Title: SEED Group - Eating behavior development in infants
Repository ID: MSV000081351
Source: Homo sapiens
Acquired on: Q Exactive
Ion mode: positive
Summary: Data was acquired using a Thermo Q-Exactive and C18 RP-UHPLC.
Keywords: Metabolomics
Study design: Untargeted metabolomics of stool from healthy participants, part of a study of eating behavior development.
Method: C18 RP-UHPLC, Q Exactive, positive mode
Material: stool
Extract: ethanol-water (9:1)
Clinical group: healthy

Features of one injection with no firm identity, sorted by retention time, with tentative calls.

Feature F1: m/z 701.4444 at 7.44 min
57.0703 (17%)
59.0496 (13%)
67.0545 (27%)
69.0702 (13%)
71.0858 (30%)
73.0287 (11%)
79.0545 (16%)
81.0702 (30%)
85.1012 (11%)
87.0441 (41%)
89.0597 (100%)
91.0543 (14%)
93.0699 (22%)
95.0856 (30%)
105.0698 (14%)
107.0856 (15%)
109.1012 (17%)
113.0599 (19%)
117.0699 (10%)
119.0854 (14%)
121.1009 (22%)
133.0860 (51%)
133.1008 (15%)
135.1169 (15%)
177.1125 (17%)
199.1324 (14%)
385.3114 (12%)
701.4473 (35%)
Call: Likely formula C35H66O12 ([M+Na]+, ion C35H66NaO12+). Another ion of the same compound would help confirm this.
Assigned peaks: m/z 57.0703 C4H9+ | m/z 59.0496 C3H7O+ | m/z 67.0545 C5H7+ | m/z 69.0702 C5H9+ | m/z 71.0858 C5H11+ | m/z 73.0287 C3H5O2+ | m/z 79.0545 C6H7+ | m/z 81.0702 C6H9+ | m/z 85.1012 C6H13+ | m/z 87.0441 C4H7O2+ | m/z 89.0597 C4H9O2+ | m/z 91.0543 C7H7+ | m/z 93.0699 C7H9+ | m/z 95.0856 C7H11+ | m/z 105.0698 C8H9+ | m/z 107.0856 C8H11+ | m/z 109.1012 C8H13+ | m/z 113.0599 C6H9O2+ | m/z 117.0699 C9H9+ | m/z 119.0854 C9H11+ | m/z 121.1009 C9H13+ | m/z 135.1169 C10H15+ | m/z 177.1125 C8H17O4+ | m/z 199.1324 C11H19O3+ | m/z 385.3114 C26H41O2+ | m/z 701.4473 C35H66NaO12+ precursor

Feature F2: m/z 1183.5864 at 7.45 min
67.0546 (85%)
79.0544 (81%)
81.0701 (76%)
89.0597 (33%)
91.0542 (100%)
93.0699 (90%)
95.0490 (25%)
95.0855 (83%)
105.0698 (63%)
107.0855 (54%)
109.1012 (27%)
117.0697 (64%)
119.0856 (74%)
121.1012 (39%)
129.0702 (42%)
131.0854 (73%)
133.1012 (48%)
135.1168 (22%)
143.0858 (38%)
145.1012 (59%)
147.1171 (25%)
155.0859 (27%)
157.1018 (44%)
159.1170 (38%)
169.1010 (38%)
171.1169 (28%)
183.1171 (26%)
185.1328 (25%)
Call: By mass alone: 171.1169 C13H15+, 169.1010 C13H13+, 159.1170 C12H15+, 157.1018 C12H13+, 155.0859 C12H11+, 147.1171 C11H15+, 145.1012 C11H13+, 143.0858 C11H11+, 135.1168 C10H15+, 131.0854 C10H11+, 129.0702 C10H9+, 121.1012 C9H13+, 119.0856 C9H11+, 117.0697 C9H9+, 109.1012 C8H13+, 107.0855 C8H11+, 105.0698 C8H9+, 95.0855 C7H11+, 95.0490 C6H7O+, 93.0699 C7H9+, 91.0542 C7H7+, 89.0597 C4H9O2+, 81.0701 C6H9+, 79.0544 C6H7+, 67.0546 C5H7+. Possible markers: 91.0542 (benzyl or tropylium), 89.0597 (polyethylene glycol unit).

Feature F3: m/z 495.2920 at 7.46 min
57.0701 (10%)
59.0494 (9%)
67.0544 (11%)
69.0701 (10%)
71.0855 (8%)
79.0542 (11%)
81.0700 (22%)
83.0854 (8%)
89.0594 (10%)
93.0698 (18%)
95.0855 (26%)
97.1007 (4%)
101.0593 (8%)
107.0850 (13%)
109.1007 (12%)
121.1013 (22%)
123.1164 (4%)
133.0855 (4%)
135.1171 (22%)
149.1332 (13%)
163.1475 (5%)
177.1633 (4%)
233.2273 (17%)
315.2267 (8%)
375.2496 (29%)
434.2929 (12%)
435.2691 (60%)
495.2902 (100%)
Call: Likely formula C25H44O8 ([M+Na]+, ion C25H44NaO8+). Class: Carboxylic acids and derivatives.
Assigned peaks: m/z 57.0701 C4H9+ | m/z 59.0494 C3H7O+ | m/z 67.0544 C5H7+ | m/z 69.0701 C5H9+ | m/z 71.0855 C5H11+ | m/z 79.0542 C6H7+ | m/z 81.0700 C6H9+ | m/z 83.0854 C6H11+ | m/z 89.0594 C4H9O2+ | m/z 93.0698 C7H9+ | m/z 95.0855 C7H11+ | m/z 97.1007 C7H13+ | m/z 101.0593 C5H9O2+ | m/z 107.0850 C8H11+ | m/z 109.1007 C8H13+ | m/z 121.1013 C9H13+ | m/z 123.1164 C9H15+ | m/z 135.1171 C10H15+ | m/z 149.1332 C11H17+ | m/z 163.1475 C12H19+ | m/z 177.1633 C13H21+ | m/z 233.2273 C17H29+ | m/z 375.2496 C21H36NaO4+ | m/z 495.2902 C25H44NaO8+ precursor

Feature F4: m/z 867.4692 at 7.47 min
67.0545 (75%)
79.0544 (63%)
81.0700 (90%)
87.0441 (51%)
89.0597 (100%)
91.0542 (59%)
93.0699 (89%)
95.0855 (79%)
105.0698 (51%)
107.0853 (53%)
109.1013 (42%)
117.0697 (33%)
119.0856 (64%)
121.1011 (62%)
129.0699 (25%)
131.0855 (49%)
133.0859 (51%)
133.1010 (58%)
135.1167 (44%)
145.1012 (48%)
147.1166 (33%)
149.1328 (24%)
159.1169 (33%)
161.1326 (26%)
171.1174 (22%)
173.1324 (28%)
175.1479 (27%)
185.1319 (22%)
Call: Likely formula C43H72O16 ([M+Na]+, ion C43H72NaO16+). Another ion of the same compound would help confirm this.
Assigned peaks: m/z 67.0545 C5H7+ | m/z 79.0544 C6H7+ | m/z 81.0700 C6H9+ | m/z 87.0441 C4H7O2+ | m/z 89.0597 C4H9O2+ | m/z 91.0542 C7H7+ | m/z 93.0699 C7H9+ | m/z 95.0855 C7H11+ | m/z 105.0698 C8H9+ | m/z 107.0853 C8H11+ | m/z 109.1013 C8H13+ | m/z 117.0697 C9H9+ | m/z 119.0856 C9H11+ | m/z 121.1011 C9H13+ | m/z 129.0699 C10H9+ | m/z 131.0855 C10H11+ | m/z 135.1167 C10H15+ | m/z 145.1012 C11H13+ | m/z 147.1166 C11H15+ | m/z 149.1328 C11H17+ | m/z 159.1169 C12H15+ | m/z 161.1326 C12H17+ | m/z 171.1174 C13H15+ | m/z 173.1324 C13H17+ | m/z 175.1479 C13H19+ | m/z 185.1319 C14H17+

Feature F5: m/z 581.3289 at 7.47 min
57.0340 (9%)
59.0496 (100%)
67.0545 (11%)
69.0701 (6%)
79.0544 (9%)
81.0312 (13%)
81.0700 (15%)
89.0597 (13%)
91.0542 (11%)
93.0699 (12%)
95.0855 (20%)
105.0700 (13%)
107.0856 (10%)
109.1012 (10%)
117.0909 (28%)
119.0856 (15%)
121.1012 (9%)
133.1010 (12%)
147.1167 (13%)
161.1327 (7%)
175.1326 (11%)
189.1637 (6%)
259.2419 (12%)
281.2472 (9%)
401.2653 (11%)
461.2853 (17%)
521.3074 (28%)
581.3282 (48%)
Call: Ion formula probably C29H50NaO10+. Another ion of the same compound would help confirm this.
Assigned peaks: m/z 57.0340 C3H5O+ | m/z 59.0496 C3H7O+ | m/z 67.0545 C5H7+ | m/z 69.0701 C5H9+ | m/z 79.0544 C6H7+ | m/z 81.0312 C3H6NaO+ | m/z 81.0700 C6H9+ | m/z 89.0597 C4H9O2+ | m/z 91.0542 C7H7+ | m/z 93.0699 C7H9+ | m/z 95.0855 C7H11+ | m/z 105.0700 C8H9+ | m/z 107.0856 C8H11+ | m/z 109.1012 C8H13+ | m/z 117.0909 C6H13O2+ | m/z 119.0856 C9H11+ | m/z 121.1012 C9H13+ | m/z 147.1167 C11H15+ | m/z 161.1327 C12H17+ | m/z 175.1326 C9H19O3+ | m/z 189.1637 C14H21+ | m/z 259.2419 C19H31+ | m/z 281.2472 C18H33O2+ | m/z 401.2653 C23H38NaO4+ | m/z 461.2853 C25H42NaO6+ | m/z 521.3074 C27H46NaO8+ | m/z 581.3282 C29H50NaO10+ precursor

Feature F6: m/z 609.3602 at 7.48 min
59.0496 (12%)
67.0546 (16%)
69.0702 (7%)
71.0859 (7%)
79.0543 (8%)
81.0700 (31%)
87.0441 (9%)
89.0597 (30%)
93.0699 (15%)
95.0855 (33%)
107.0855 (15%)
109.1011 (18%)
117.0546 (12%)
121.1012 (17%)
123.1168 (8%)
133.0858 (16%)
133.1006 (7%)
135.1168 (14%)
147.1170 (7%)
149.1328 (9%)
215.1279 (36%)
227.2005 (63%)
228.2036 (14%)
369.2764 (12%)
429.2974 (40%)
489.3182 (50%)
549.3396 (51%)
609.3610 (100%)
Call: Tentative formulas, best first: C31H54NaO10+ (96% of fragment height). Precursor loses C2H4O2 to 549.3396, C6H12O6 to 429.2974. By mass alone: 149.1328 C11H17+, 147.1170 C11H15+, 135.1168 C10H15+, 123.1168 C9H15+, 121.1012 C9H13+, 117.0546 C5H9O3+, 109.1011 C8H13+, 107.0855 C8H11+, 95.0855 C7H11+, 93.0699 C7H9+, 89.0597 C4H9O2+, 87.0441 C4H7O2+, 81.0700 C6H9+, 79.0543 C6H7+, 71.0859 C5H11+, 69.0702 C5H9+, 67.0546 C5H7+, 59.0496 C3H7O+. Possible markers: 89.0597 (polyethylene glycol unit).

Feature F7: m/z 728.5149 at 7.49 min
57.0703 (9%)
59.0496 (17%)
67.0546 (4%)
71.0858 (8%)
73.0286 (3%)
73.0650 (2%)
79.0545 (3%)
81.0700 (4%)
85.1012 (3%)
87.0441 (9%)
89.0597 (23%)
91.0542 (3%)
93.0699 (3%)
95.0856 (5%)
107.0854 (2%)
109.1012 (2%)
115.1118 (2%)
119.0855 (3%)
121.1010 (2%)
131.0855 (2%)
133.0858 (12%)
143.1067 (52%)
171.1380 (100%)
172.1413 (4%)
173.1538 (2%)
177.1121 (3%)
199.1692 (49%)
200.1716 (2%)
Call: [M+NH4]+ of C36H70O13; a weak lead is CCCCCCCC(=O)OCCOCCOCCOCCOCCOCCOCCOCCOCCOCCOC(=O)C(CC)CCCC or something close to it.
Assigned peaks: m/z 57.0703 C4H9+ | m/z 59.0496 C3H7O+ | m/z 67.0546 C5H7+ | m/z 71.0858 C5H11+ | m/z 81.0700 C6H9+ | m/z 87.0441 C4H7O2+ | m/z 89.0597 C4H9O2+ | m/z 95.0856 C7H11+ | m/z 143.1067 C8H15O2+ | m/z 171.1380 C10H19O2+ | m/z 199.1692 C12H23O2+
Chance of each structure for C36H70O13 [M+NH4]+: CCCCCCCCCC(=O)OCCOCCOCCOCCOCCOCCOCCOCCOCCOCCOC(=O)CCCCC (0.16) | CCCCC(CC)C(=O)OCCOCCOCCOCCOCCOCCOCCOCCOCCOCCOC(=O)C(CC)CCCC (0.11) | CCCCCCCC(=O)OCCOCCOCCOCCOCCOCCOCCOCCOCCOCCOC(=O)C(CC)CCCC (0.06) | CCCCCCCC(=O)OCCOCCOCCOCCOCCOCCOCCOCCOCCOCCOC(=O)CCCCCCC (0.03) | something else (0.64)

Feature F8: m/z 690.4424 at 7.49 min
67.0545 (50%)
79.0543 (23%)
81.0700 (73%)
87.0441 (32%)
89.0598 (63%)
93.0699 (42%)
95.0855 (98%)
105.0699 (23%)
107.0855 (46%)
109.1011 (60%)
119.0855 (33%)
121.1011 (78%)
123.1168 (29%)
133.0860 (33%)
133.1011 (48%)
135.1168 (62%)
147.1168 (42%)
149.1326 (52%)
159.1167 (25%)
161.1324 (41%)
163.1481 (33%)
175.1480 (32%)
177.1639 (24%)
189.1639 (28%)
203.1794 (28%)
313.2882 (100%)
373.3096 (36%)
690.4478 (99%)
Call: Tentative formulas, best first: C35H64NO12+ (100% of fragment height). If C35H64NO12+: assigned ions: 373.3096 C25H41O2+, 313.2882 C23H37+, 203.1794 C15H23+, 189.1639 C14H21+, 177.1639 C13H21+, 175.1480 C13H19+, 163.1481 C12H19+, 161.1324 C12H17+, 159.1167 C12H15+, 149.1326 C11H17+, 147.1168 C11H15+, 135.1168 C10H15+, 123.1168 C9H15+, 121.1011 C9H13+, 119.0855 C9H11+, 109.1011 C8H13+, 107.0855 C8H11+, 105.0699 C8H9+, 95.0855 C7H11+, 93.0699 C7H9+, 89.0598 C4H9O2+, 87.0441 C4H7O2+, 81.0700 C6H9+, 79.0543 C6H7+, 67.0545 C5H7+.

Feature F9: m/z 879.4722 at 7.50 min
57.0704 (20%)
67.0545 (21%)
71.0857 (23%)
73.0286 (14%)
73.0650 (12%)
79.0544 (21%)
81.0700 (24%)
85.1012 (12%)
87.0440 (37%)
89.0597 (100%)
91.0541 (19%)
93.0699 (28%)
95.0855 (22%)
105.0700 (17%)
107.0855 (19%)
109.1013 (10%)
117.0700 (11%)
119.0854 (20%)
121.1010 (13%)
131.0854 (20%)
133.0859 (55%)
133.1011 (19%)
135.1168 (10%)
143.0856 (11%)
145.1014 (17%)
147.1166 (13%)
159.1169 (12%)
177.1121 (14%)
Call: Ion formula probably C44H72NaO16+. Another ion of the same compound would help confirm this.
Assigned peaks: m/z 57.0704 C4H9+ | m/z 67.0545 C5H7+ | m/z 71.0857 C5H11+ | m/z 73.0286 C3H5O2+ | m/z 73.0650 C4H9O+ | m/z 79.0544 C6H7+ | m/z 81.0700 C6H9+ | m/z 85.1012 C6H13+ | m/z 87.0440 C4H7O2+ | m/z 89.0597 C4H9O2+ | m/z 91.0541 C7H7+ | m/z 93.0699 C7H9+ | m/z 95.0855 C7H11+ | m/z 105.0700 C8H9+ | m/z 107.0855 C8H11+ | m/z 109.1013 C8H13+ | m/z 117.0700 C9H9+ | m/z 119.0854 C9H11+ | m/z 121.1010 C9H13+ | m/z 131.0854 C10H11+ | m/z 135.1168 C10H15+ | m/z 143.0856 C11H11+ | m/z 145.1014 C11H13+ | m/z 147.1166 C11H15+ | m/z 159.1169 C12H15+ | m/z 177.1121 C8H17O4+

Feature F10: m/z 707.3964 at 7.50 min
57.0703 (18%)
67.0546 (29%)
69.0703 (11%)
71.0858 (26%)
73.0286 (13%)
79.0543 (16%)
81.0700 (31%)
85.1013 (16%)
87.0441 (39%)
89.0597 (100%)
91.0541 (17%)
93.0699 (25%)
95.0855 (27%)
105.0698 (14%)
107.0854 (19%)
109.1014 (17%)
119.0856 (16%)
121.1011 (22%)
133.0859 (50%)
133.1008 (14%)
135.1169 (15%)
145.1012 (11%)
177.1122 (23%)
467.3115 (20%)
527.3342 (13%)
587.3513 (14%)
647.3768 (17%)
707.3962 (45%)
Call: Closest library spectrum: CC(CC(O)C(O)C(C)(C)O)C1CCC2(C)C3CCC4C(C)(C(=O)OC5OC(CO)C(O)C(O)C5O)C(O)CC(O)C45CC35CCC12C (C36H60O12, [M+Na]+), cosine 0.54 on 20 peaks; too weak to name it. Tentative formulas, best first: C31H64O15P+ (100% of fragment height); C36H60NaO12+ (100% of fragment height). Top candidate: [M+H]+ of C31H63O15P. If C31H64O15P+: fragment formulas: 647.3768 C29H60O13P+, 527.3342 C25H52O9P+, 467.3115 C23H48O7P+, 177.1122 C8H17O4+, 145.1012 C11H13+, 135.1169 C10H15+, 121.1011 C9H13+, 119.0856 C9H11+, 109.1014 C8H13+, 107.0854 C8H11+, 105.0698 C8H9+, 95.0855 C7H11+, 93.0699 C7H9+, 91.0541 C7H7+, 89.0597 C4H9O2+, 87.0441 C4H7O2+, 85.1013 C6H13+, 81.0700 C6H9+, 79.0543 C6H7+, 73.0286 C3H5O2+, 71.0858 C5H11+, 69.0703 C5H9+, 67.0546 C5H7+, 57.0703 C4H9+. Precursor loses C2H4O2 to 647.3768, C6H12O6 to 527.3342.

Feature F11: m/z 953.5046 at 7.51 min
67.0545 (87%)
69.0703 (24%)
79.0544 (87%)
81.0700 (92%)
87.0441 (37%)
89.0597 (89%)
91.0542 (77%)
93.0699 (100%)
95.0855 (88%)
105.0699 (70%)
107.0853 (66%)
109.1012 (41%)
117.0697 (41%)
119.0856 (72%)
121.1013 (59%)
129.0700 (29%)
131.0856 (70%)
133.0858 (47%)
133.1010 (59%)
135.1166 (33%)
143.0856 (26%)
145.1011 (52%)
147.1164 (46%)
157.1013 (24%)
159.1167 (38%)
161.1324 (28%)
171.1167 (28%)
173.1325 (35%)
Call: Ion formula probably C47H78NaO18+. Another ion of the same compound would help confirm this.
Assigned peaks: m/z 67.0545 C5H7+ | m/z 69.0703 C5H9+ | m/z 79.0544 C6H7+ | m/z 81.0700 C6H9+ | m/z 87.0441 C4H7O2+ | m/z 89.0597 C4H9O2+ | m/z 91.0542 C7H7+ | m/z 93.0699 C7H9+ | m/z 95.0855 C7H11+ | m/z 105.0699 C8H9+ | m/z 107.0853 C8H11+ | m/z 109.1012 C8H13+ | m/z 117.0697 C9H9+ | m/z 119.0856 C9H11+ | m/z 121.1013 C9H13+ | m/z 129.0700 C10H9+ | m/z 131.0856 C10H11+ | m/z 135.1166 C10H15+ | m/z 143.0856 C11H11+ | m/z 145.1011 C11H13+ | m/z 147.1164 C11H15+ | m/z 157.1013 C12H13+ | m/z 159.1167 C12H15+ | m/z 161.1324 C12H17+ | m/z 171.1167 C13H15+ | m/z 173.1325 C13H17+

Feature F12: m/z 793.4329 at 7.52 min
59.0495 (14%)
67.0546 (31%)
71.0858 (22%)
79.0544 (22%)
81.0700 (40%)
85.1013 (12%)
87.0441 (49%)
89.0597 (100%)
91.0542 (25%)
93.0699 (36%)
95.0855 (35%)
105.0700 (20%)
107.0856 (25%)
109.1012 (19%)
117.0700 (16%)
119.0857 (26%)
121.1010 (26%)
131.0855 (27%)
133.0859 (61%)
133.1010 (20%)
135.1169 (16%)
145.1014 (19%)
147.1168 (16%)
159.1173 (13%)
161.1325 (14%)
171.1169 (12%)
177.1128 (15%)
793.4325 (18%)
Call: By mass alone: 171.1169 C13H15+, 161.1325 C12H17+, 159.1173 C12H15+, 147.1168 C11H15+, 145.1014 C11H13+, 135.1169 C10H15+, 131.0855 C10H11+, 121.1010 C9H13+, 119.0857 C9H11+, 117.0700 C9H9+, 109.1012 C8H13+, 107.0856 C8H11+, 105.0700 C8H9+, 95.0855 C7H11+, 93.0699 C7H9+, 91.0542 C7H7+, 89.0597 C4H9O2+, 87.0441 C4H7O2+, 85.1013 C6H13+, 81.0700 C6H9+, 79.0544 C6H7+, 71.0858 C5H11+, 67.0546 C5H7+, 59.0495 C3H7O+. Possible markers: 91.0542 (benzyl or tropylium), 89.0597 (polyethylene glycol unit).

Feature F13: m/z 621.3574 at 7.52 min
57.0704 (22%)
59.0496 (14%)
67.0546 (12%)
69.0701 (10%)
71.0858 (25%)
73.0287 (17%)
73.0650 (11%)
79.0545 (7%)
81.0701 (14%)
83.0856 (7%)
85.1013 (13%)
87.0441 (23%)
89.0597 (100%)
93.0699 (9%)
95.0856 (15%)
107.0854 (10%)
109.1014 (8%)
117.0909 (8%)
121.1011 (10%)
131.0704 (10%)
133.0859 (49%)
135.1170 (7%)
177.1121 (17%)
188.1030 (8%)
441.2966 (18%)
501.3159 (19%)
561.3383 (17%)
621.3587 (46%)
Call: Precursor loses C2H4O2 to 561.3383. By mass alone: 135.1170 C10H15+, 131.0704 C6H11O3+, 121.1011 C9H13+, 117.0909 C6H13O2+, 109.1014 C8H13+, 107.0854 C8H11+, 95.0856 C7H11+, 93.0699 C7H9+, 89.0597 C4H9O2+, 87.0441 C4H7O2+, 85.1013 C6H13+, 83.0856 C6H11+, 81.0701 C6H9+, 79.0545 C6H7+, 73.0650 C4H9O+, 73.0287 C3H5O2+, 71.0858 C5H11+, 69.0701 C5H9+, 67.0546 C5H7+, 59.0496 C3H7O+, 57.0704 C4H9+. Possible markers: 89.0597 (polyethylene glycol unit).

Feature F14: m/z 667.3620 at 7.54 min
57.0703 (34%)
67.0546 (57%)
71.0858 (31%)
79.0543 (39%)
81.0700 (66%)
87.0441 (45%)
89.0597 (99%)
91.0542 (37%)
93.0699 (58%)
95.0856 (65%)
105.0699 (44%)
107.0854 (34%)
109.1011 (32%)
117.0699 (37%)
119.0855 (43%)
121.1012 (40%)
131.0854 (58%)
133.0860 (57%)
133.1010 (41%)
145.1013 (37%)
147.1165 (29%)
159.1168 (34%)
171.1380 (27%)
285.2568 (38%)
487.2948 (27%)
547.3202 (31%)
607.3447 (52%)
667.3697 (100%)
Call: By mass alone: 171.1380 C10H19O2+, 159.1168 C12H15+, 147.1165 C11H15+, 145.1013 C11H13+, 131.0854 C10H11+, 121.1012 C9H13+, 119.0855 C9H11+, 117.0699 C9H9+, 109.1011 C8H13+, 107.0854 C8H11+, 105.0699 C8H9+, 95.0856 C7H11+, 93.0699 C7H9+, 91.0542 C7H7+, 89.0597 C4H9O2+, 87.0441 C4H7O2+, 81.0700 C6H9+, 79.0543 C6H7+, 71.0858 C5H11+, 67.0546 C5H7+, 57.0703 C4H9+. Possible markers: 91.0542 (benzyl or tropylium), 89.0597 (polyethylene glycol unit).

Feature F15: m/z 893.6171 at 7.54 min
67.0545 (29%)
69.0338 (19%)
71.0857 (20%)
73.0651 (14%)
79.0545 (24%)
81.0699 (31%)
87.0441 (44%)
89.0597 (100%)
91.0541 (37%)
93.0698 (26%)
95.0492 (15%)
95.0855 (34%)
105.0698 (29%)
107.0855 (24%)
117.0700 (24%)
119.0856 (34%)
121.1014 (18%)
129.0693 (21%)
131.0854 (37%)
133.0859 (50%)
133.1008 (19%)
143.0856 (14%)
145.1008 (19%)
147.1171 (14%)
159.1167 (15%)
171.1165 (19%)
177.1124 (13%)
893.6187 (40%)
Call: By mass alone: 171.1165 C13H15+, 159.1167 C12H15+, 147.1171 C11H15+, 145.1008 C11H13+, 143.0856 C11H11+, 131.0854 C10H11+, 129.0693 C10H9+, 121.1014 C9H13+, 119.0856 C9H11+, 117.0700 C9H9+, 107.0855 C8H11+, 105.0698 C8H9+, 95.0855 C7H11+, 95.0492 C6H7O+, 93.0698 C7H9+, 91.0541 C7H7+, 89.0597 C4H9O2+, 87.0441 C4H7O2+, 81.0699 C6H9+, 79.0545 C6H7+, 73.0651 C4H9O+, 71.0857 C5H11+, 69.0338 C4H5O+, 67.0545 C5H7+. Possible markers: 91.0541 (benzyl or tropylium), 89.0597 (polyethylene glycol unit).

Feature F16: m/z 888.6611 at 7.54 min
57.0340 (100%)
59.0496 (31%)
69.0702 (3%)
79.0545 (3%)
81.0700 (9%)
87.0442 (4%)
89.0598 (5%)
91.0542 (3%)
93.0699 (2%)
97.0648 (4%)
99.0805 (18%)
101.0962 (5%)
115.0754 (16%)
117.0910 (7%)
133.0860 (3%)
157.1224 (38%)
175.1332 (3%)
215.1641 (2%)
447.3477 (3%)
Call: Ion formula probably C45H94NO15+.
Assigned peaks: m/z 57.0340 C3H5O+ | m/z 59.0496 C3H7O+ | m/z 81.0700 C6H9+ | m/z 89.0598 C4H9O2+ | m/z 99.0805 C6H11O+ | m/z 101.0962 C6H13O+ | m/z 115.0754 C6H11O2+ | m/z 117.0910 C6H13O2+ | m/z 157.1224 C9H17O2+
Chance of each structure for C45H90O15 [M+NH4]+: C=CCOC(C)COC(C)COC(C)COC(C)COC(C)COC(C)COC(C)COC(C)COC(C)COC(C)COC(C)COC(C)COC(C)COC(C)CO (in silico) (0.10) | something else (0.90)

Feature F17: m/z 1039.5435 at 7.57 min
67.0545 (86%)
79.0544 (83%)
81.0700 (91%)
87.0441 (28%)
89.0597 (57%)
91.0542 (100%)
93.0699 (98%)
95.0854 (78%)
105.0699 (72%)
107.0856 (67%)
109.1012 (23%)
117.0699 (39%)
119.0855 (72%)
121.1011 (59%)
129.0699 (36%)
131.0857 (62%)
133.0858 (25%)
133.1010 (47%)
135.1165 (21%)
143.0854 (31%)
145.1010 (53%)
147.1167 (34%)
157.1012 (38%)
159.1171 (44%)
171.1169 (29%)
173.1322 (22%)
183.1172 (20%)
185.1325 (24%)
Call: By mass alone: 173.1322 C13H17+, 171.1169 C13H15+, 159.1171 C12H15+, 157.1012 C12H13+, 147.1167 C11H15+, 145.1010 C11H13+, 143.0854 C11H11+, 135.1165 C10H15+, 131.0857 C10H11+, 129.0699 C10H9+, 121.1011 C9H13+, 119.0855 C9H11+, 117.0699 C9H9+, 109.1012 C8H13+, 107.0856 C8H11+, 105.0699 C8H9+, 95.0854 C7H11+, 93.0699 C7H9+, 91.0542 C7H7+, 89.0597 C4H9O2+, 87.0441 C4H7O2+, 81.0700 C6H9+, 79.0544 C6H7+, 67.0545 C5H7+. Possible markers: 91.0542 (benzyl or tropylium), 89.0597 (polyethylene glycol unit).

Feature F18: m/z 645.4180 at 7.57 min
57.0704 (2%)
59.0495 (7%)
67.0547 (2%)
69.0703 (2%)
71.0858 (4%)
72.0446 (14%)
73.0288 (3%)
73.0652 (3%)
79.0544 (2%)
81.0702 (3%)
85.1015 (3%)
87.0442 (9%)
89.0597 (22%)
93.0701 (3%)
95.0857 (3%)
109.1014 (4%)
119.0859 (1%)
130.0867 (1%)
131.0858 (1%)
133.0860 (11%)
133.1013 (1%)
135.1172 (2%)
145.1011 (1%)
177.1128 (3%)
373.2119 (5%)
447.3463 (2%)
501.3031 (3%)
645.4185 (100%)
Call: Likely formula C32H62O11 ([M+Na]+, ion C32H62NaO11+). Another ion of the same compound would help confirm this.
Assigned peaks: m/z 57.0704 C4H9+ | m/z 59.0495 C3H7O+ | m/z 67.0547 C5H7+ | m/z 69.0703 C5H9+ | m/z 71.0858 C5H11+ | m/z 73.0288 C3H5O2+ | m/z 73.0652 C4H9O+ | m/z 79.0544 C6H7+ | m/z 81.0702 C6H9+ | m/z 85.1015 C6H13+ | m/z 87.0442 C4H7O2+ | m/z 89.0597 C4H9O2+ | m/z 93.0701 C7H9+ | m/z 95.0857 C7H11+ | m/z 109.1014 C8H13+ | m/z 119.0859 C9H11+ | m/z 131.0858 C10H11+ | m/z 135.1172 C10H15+ | m/z 145.1011 C11H13+ | m/z 177.1128 C8H17O4+ | m/z 447.3463 C26H48NaO4+ | m/z 501.3031 C24H46NaO9+ | m/z 645.4185 C32H62NaO11+ precursor

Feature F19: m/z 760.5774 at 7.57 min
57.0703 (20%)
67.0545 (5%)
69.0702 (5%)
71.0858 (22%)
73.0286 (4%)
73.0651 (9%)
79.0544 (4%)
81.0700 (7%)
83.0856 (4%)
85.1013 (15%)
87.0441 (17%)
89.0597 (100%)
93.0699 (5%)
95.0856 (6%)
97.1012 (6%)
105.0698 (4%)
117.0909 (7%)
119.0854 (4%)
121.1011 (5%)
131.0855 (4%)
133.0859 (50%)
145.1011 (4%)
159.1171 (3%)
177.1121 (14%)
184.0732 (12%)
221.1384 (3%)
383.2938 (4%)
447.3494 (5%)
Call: [M+NH4]+ of C38H78O13; a weak lead is CCCCCCCCCCCCCCOCCOCCOCCOCCOCCOCCOCCOCCOCCOCCOCCOCCO or something close to it.
Assigned peaks: m/z 57.0703 C4H9+ | m/z 67.0545 C5H7+ | m/z 69.0702 C5H9+ | m/z 71.0858 C5H11+ | m/z 73.0286 C3H5O2+ | m/z 73.0651 C4H9O+ | m/z 81.0700 C6H9+ | m/z 83.0856 C6H11+ | m/z 85.1013 C6H13+ | m/z 87.0441 C4H7O2+ | m/z 89.0597 C4H9O2+ | m/z 93.0699 C7H9+ | m/z 95.0856 C7H11+ | m/z 97.1012 C7H13+ | m/z 117.0909 C6H13O2+ | m/z 119.0854 C9H11+ | m/z 121.1011 C9H13+ | m/z 177.1121 C8H17O4+ | m/z 184.0732 C9H12O4+• | m/z 383.2938 C26H39O2+
Chance of each structure for C38H78O13 [M+NH4]+: CCCCCCCCCCCCCCOCCOCCOCCOCCOCCOCCOCCOCCOCCOCCOCCOCCO (0.51) | something else (0.49)
